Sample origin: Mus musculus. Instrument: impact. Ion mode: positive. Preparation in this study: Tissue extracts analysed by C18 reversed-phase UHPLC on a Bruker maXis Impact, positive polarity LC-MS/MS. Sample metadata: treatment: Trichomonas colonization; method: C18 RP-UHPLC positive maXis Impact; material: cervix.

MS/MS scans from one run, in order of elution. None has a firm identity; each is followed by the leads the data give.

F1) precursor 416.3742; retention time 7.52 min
large: m/z 132.102 [C6H14NO2+], 311.295 [C20H39O2+], 416.373 [precursor]
small: m/z 88.075 [C4H10NO+], 114.092 [C6H12NO+], 133.106, 150.114 [C6H16NO3+], 283.263 [C18H35O2+], 312.300, 339.222
What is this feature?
Tentatively CCCCCCCCCCCCCCCCCC(=O)OCCN(CCO)CCO or a related isomer (C24H49NO4, [M+H]+). Confidence 0.61.
Possible structures for C24H49NO4 [M+H]+ (probability): CCCCCCCCCCCCCCCCCC(=O)OCCN(CCO)CCO (0.61); not listed (0.39)

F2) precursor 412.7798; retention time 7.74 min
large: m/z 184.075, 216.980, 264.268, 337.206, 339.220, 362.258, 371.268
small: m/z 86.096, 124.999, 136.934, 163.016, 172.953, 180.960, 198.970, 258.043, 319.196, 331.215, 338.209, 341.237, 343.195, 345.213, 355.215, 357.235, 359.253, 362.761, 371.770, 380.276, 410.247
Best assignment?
No annotation.

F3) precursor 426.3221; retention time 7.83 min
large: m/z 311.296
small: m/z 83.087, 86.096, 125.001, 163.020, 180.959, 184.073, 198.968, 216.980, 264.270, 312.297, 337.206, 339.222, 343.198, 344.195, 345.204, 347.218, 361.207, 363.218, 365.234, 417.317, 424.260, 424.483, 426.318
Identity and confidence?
Ranked ion formulas (unconfirmed): C24H44NO5+ 0.13.

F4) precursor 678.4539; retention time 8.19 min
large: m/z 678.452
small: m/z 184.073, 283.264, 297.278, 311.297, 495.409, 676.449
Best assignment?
Ranked ion formulas (unconfirmed): C38H64NO9+ 0.10.

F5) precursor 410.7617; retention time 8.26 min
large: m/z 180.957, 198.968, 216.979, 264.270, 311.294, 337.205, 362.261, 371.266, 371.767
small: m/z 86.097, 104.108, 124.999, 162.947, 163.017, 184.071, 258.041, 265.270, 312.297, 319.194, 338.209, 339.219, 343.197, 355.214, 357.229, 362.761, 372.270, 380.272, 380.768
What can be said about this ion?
Precursor loses CH4S to 362.761.

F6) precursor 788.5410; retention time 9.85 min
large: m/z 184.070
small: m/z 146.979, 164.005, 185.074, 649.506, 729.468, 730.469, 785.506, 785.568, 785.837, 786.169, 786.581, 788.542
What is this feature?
The ion is C42H79NO10P+.

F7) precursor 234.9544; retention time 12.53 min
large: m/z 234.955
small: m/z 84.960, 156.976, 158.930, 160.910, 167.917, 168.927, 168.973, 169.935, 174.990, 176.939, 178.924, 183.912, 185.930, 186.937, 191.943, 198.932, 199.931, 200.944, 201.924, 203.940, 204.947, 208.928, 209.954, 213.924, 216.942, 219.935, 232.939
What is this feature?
Reads as inorganic or metal-containing ion. Confidence 0.80.
